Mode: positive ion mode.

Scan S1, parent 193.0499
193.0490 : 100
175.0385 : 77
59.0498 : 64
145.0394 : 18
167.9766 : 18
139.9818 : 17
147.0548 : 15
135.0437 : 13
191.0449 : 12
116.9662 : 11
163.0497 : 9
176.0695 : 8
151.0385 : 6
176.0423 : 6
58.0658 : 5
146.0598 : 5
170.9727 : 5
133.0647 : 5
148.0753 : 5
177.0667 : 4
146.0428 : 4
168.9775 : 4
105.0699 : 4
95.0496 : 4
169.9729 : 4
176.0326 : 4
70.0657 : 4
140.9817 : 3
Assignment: Fragments with one fitting formula: 58.0658 C3H8N+. No formula scored well. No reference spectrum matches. Eluted at 553 s.

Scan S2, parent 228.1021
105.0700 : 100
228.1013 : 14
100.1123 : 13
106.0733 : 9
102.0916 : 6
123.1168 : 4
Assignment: Fragments with one fitting formula: 105.0700 C8H9+, 102.0916 C5H12NO+. No formula scored well. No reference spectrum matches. Eluted at 555 s.

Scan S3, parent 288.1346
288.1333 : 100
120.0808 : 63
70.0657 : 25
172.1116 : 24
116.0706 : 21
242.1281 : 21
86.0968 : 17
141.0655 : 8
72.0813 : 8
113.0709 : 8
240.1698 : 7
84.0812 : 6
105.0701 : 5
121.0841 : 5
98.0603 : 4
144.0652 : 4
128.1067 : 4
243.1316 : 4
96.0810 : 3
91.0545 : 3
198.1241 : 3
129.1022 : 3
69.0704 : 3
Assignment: Fragments with one fitting formula: 144.0652 C6H10NO3+, 141.0655 C6H9N2O2+, 120.0808 C8H10N+, 116.0706 C5H10NO2+, 113.0709 C5H9N2O+, 105.0701 C8H9+, 98.0603 C5H8NO+, 96.0810 C6H10N+, 91.0545 C7H7+, 86.0968 C5H12N+, 84.0812 C5H10N+, 72.0813 C4H10N+, 70.0657 C4H8N+. No formula scored well. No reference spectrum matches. Eluted at 556 s.

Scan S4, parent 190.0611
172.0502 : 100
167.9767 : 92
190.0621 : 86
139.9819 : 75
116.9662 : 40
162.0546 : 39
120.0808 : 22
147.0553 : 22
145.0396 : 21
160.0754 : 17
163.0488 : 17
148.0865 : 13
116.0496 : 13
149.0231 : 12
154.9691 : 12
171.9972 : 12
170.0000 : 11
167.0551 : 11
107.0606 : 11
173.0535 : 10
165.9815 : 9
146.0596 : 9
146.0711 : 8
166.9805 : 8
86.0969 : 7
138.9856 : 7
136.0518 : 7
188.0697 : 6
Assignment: Fragments with one fitting formula: 172.0502 C9H6N3O+, 146.0711 C8H8N3+, 116.0496 C8H6N+, 107.0606 C6H7N2+. No formula scored well. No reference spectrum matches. Eluted at 558 s.

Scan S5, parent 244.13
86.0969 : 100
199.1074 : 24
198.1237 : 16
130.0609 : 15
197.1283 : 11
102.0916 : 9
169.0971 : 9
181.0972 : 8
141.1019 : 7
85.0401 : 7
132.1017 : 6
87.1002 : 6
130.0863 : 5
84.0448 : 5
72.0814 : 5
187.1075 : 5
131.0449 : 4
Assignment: Fragments with one fitting formula: 102.0916 C5H12NO+, 86.0969 C5H12N+, 85.0401 C3H5N2O+, 84.0448 C4H6NO+. No formula scored well. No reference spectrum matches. Eluted at 560 s.

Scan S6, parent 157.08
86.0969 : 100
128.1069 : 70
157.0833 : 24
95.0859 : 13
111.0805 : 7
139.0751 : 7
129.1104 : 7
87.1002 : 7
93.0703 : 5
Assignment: Fragments with one fitting formula: 95.0859 C7H11+. No formula scored well. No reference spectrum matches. Eluted at 559 s.

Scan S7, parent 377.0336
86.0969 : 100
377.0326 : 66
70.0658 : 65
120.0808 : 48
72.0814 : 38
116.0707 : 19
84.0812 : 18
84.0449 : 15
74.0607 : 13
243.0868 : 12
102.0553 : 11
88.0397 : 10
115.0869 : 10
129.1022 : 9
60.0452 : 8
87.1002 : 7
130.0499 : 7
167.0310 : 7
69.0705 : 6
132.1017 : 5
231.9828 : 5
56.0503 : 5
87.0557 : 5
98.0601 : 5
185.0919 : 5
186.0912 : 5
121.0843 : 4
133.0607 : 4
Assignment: Fragments with one fitting formula: 130.0499 C5H8NO3+, 120.0808 C8H10N+, 116.0707 C5H10NO2+, 115.0869 C5H11N2O+, 102.0553 C4H8NO2+, 88.0397 C3H6NO2+, 86.0969 C5H12N+, 84.0812 C5H10N+, 84.0449 C4H6NO+, 74.0607 C3H8NO+, 72.0814 C4H10N+, 70.0658 C4H8N+, 69.0705 C5H9+, 60.0452 C2H6NO+. No formula scored well. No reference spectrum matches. Eluted at 558 s.

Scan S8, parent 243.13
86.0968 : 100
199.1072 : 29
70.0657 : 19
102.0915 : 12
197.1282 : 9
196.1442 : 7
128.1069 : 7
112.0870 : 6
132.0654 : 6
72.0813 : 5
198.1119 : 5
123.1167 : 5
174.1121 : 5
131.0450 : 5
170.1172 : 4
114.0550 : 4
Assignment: Fragments with one fitting formula: 132.0654 C5H10NO3+, 102.0915 C5H12NO+, 86.0968 C5H12N+. No formula scored well. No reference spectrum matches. Eluted at 554 s.

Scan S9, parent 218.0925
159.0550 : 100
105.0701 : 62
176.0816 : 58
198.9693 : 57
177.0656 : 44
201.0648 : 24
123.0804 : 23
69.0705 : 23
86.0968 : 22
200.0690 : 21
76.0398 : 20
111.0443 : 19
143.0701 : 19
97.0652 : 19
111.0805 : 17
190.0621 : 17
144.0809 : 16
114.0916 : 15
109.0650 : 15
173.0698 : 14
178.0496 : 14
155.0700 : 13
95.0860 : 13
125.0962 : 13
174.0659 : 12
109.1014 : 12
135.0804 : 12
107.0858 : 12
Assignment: Fragments with one fitting formula: 144.0809 C10H10N+, 125.0962 C8H13O+, 114.0916 C6H12NO+, 111.0805 C7H11O+, 111.0443 C6H7O2+, 109.1014 C8H13+, 109.0650 C7H9O+, 107.0858 C8H11+, 105.0701 C8H9+, 97.0652 C6H9O+, 95.0860 C7H11+, 76.0398 C2H6NO2+, 69.0705 C5H9+. No formula scored well. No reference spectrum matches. Eluted at 558 s.

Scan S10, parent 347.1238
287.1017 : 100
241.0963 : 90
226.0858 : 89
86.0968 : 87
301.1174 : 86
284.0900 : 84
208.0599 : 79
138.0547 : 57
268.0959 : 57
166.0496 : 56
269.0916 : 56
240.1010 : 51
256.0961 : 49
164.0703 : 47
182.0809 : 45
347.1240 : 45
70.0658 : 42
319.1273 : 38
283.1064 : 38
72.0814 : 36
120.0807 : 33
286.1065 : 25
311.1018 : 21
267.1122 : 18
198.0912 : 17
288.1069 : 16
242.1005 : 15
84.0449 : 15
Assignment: Fragments with one fitting formula: 120.0807 C8H10N+, 86.0968 C5H12N+, 84.0449 C4H6NO+, 72.0814 C4H10N+, 70.0658 C4H8N+. No formula scored well. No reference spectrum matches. Eluted at 556 s.

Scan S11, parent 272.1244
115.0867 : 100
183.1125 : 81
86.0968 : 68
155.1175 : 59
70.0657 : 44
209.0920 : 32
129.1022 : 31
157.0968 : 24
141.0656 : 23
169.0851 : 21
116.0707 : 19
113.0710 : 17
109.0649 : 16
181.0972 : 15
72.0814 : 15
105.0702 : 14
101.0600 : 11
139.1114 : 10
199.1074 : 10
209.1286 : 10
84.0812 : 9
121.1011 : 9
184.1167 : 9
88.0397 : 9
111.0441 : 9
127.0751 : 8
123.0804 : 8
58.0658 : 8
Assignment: Fragments with one fitting formula: 141.0656 C6H9N2O2+, 121.1011 C9H13+, 116.0707 C5H10NO2+, 115.0867 C5H11N2O+, 113.0710 C5H9N2O+, 111.0441 C6H7O2+, 109.0649 C7H9O+, 105.0702 C8H9+, 101.0600 C5H9O2+, 88.0397 C3H6NO2+, 86.0968 C5H12N+, 84.0812 C5H10N+, 72.0814 C4H10N+, 70.0657 C4H8N+, 58.0658 C3H8N+. No formula scored well. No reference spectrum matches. Eluted at 554 s.

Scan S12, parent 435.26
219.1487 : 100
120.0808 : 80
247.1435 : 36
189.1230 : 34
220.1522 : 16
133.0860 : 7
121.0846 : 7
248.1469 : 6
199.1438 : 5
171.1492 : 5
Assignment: Fragments with one fitting formula: 133.0860 C6H13O3+, 120.0808 C8H10N+. No formula scored well. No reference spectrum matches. Eluted at 558 s.

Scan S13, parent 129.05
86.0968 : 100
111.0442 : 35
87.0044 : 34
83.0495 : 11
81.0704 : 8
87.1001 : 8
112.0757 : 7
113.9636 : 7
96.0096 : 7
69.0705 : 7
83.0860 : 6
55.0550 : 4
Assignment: Fragments with one fitting formula: 69.0705 C5H9+. No formula scored well. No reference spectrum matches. Eluted at 558 s.

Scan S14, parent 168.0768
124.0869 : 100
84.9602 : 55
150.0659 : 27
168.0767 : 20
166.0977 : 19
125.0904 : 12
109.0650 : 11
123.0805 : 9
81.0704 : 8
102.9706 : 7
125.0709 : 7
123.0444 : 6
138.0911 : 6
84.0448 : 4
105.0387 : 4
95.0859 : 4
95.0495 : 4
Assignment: Fragments with one fitting formula: 150.0659 C7H8N3O+, 124.0869 C6H10N3+, 123.0444 C7H7O2+, 109.0650 C7H9O+. No formula scored well. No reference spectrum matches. Eluted at 557 s.

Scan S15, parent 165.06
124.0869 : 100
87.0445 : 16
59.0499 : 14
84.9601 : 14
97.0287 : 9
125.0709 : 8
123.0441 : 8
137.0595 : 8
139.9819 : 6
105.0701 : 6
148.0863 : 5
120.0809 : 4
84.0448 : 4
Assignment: Fragments with one fitting formula: 105.0701 C8H9+, 87.0445 C4H7O2+, 59.0499 C3H7O+. No formula scored well. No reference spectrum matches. Eluted at 560 s.

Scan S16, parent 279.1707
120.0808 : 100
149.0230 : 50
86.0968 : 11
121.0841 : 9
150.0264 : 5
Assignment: Fragments with one fitting formula: 120.0808 C8H10N+, 86.0968 C5H12N+. No formula scored well. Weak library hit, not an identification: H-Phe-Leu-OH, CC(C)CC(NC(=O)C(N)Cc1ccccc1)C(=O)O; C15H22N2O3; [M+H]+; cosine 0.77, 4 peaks. Eluted at 560 s.

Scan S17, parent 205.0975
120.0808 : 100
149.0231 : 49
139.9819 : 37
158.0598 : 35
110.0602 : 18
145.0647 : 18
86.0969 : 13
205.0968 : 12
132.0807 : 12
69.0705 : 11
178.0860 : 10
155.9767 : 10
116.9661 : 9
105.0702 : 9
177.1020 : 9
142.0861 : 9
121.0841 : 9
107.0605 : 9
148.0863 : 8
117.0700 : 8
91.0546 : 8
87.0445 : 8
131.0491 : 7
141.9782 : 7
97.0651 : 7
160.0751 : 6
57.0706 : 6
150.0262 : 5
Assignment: Fragments with one fitting formula: 132.0807 C9H10N+, 120.0808 C8H10N+, 117.0700 C9H9+, 110.0602 C6H8NO+, 107.0605 C6H7N2+, 105.0702 C8H9+, 97.0651 C6H9O+, 91.0546 C7H7+, 87.0445 C4H7O2+, 69.0705 C5H9+, 57.0706 C4H9+. No formula scored well. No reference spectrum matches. Eluted at 556 s.

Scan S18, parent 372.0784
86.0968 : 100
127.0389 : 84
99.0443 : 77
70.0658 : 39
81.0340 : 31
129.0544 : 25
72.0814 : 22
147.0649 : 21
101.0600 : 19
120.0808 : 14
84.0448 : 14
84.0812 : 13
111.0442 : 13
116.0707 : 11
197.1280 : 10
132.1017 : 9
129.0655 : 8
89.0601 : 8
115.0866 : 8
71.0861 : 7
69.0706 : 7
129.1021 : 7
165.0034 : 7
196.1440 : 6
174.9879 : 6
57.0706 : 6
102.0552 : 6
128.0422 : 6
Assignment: Fragments with one fitting formula: 129.0655 C5H9N2O2+, 120.0808 C8H10N+, 116.0707 C5H10NO2+, 115.0866 C5H11N2O+, 111.0442 C6H7O2+, 102.0552 C4H8NO2+, 101.0600 C5H9O2+, 99.0443 C5H7O2+, 89.0601 C4H9O2+, 86.0968 C5H12N+, 84.0812 C5H10N+, 84.0448 C4H6NO+, 81.0340 C5H5O+, 72.0814 C4H10N+, 71.0861 C5H11+, 70.0658 C4H8N+, 69.0706 C5H9+, 57.0706 C4H9+. No formula scored well. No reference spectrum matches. Eluted at 559 s.

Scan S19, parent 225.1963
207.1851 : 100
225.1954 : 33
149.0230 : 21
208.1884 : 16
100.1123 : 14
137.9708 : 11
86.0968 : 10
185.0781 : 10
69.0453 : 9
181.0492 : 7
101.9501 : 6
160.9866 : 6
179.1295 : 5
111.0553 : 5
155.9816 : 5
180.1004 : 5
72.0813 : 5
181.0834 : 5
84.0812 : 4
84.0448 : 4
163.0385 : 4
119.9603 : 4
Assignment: Fragments with one fitting formula: 100.1123 C6H14N+, 86.0968 C5H12N+, 69.0453 C3H5N2+. No formula scored well. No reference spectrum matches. Eluted at 559 s.

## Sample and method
Source: Nostoc punctiforme
Acquired on: Q Exactive
Study design: Nostoc punctiforme wild type and a pks2 knockout mutant were grown on nitrogen-replete (BG11) and nitrogen-free (BG110) agar. Colonies and surrounding agar were extracted to compare metabolite profiles between mutant and wild type.
Preparation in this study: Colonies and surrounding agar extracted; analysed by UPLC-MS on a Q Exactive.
Extract: colony and surrounding agar
Genotype: wild type
Medium: BG110 agar (no nitrogen)
Strain: ATCC 29133 (PCC 73102)
Project: Nostoc punctiforme ATCC 29133
